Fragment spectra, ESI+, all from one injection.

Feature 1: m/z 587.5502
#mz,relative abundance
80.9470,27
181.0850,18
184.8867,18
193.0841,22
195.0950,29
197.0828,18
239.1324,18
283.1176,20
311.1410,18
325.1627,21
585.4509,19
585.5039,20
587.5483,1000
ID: The ion is C36H72N2NaO2+. Another ion of the same compound would help confirm this. It comes off at 10.2 min.

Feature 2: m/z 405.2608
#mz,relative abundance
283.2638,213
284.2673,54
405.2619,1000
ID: [M+Na]+ of C22H38O5; best candidate, uncertain: misoprostol, CCCCC(C)(O)CC=CC1C(O)CC(=O)C1CCCCCCC(=O)OC. It comes off at 7.0 min.
Structure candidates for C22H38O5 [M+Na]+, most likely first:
  misoprostol, CCCCC(C)(O)CC=CC1C(O)CC(=O)C1CCCCCCC(=O)OC (0.58)
  not listed (0.42)
Annotated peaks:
  283.2638: C18H35O2+ (loss of C4H3NaO3)
  405.2619: C22H38NaO5+ (precursor)

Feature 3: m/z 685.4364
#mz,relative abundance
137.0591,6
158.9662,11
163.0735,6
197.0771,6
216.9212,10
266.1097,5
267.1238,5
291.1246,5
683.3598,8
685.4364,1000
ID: Ion formula probably C42H63NaO4P+. A better scan would help confirm this. It comes off at 11.4 min.

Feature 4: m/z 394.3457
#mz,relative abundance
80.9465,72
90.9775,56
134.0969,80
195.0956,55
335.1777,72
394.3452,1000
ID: The ion is C28H44N+. A better scan would help confirm this. It comes off at 10.1 min.

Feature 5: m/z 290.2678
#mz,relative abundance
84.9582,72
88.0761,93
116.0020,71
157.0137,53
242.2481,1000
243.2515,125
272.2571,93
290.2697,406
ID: Likely formula C16H35NO3 ([M+H]+, ion C16H36NO3+). Likely class: Organonitrogen compounds. It comes off at 5.5 min.
Structure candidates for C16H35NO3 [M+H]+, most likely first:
  N,N-bis(2-hydroxyethyl)dodecan-1-amine oxide, CCCCCCCCCCCC[N+]([O-])(CCO)CCO (0.46)
  not listed (0.54)
Annotated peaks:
  88.0761: C4H10NO+
  242.2481: C15H32NO+ (loss of CH4O2)
  272.2571: C16H34NO2+ (loss of H2O)
  290.2697: C16H36NO3+ (precursor)

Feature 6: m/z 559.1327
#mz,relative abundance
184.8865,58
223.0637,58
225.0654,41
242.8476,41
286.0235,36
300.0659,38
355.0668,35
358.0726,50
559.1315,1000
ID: Ion formula probably C25H27N4O7S2+. A better scan would help confirm this. It comes off at 8.6 min.
Structure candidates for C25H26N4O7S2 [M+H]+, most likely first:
  COc1cccc(C=NNC(=O)C2CN(S(=O)(=O)c3ccccc3)CCN2S(=O)(=O)c2ccccc2)c1O (0.22)
  COc1cc(C=NNC(=O)C2CN(S(=O)(=O)c3ccccc3)CCN2S(=O)(=O)c2ccccc2)ccc1O (0.06)
  not listed (0.72)
Annotated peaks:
  223.0637: C8H15O5S+
  559.1315: C25H27N4O7S2+ (precursor)

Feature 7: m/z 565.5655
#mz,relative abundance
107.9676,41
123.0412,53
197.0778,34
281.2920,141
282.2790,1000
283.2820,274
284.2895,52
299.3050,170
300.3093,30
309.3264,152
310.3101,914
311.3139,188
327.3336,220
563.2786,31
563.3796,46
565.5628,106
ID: Ion formula probably C36H73N2O2+. This spectrum alone may not be enough to confirm it. It comes off at 10.2 min.
Structure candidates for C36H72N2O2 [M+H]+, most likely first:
  N-[2-(hexadecanoylamino)ethyl]octadecanamide, CCCCCCCCCCCCCCCCCC(=O)NCCNC(=O)CCCCCCCCCCCCCCC (0.11)
  CCCCCCCCCCCCCCCC(=O)NCCN(CC)C(=O)CCCCCCCCCCCCCCC (in silico) (0.05)
  not listed (0.84)
Annotated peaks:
  282.2790: C18H36NO+
  299.3050: C18H39N2O+
  309.3264: C20H41N2+
  310.3101: C20H40NO+
  565.5628: C36H73N2O2+ (precursor)

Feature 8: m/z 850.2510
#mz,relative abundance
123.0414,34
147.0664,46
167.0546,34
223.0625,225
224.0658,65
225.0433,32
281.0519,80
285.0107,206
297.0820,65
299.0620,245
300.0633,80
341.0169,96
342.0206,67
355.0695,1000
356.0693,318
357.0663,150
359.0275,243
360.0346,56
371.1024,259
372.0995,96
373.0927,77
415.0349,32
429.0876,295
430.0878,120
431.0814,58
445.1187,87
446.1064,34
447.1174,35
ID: Reads as siloxane background ion. It comes off at 10.6 min.

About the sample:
MS platform: maXis
Study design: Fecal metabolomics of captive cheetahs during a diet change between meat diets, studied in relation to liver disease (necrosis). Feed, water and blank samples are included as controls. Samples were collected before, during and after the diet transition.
Run type: blank
Method: C18 positive ESI maXis
Study: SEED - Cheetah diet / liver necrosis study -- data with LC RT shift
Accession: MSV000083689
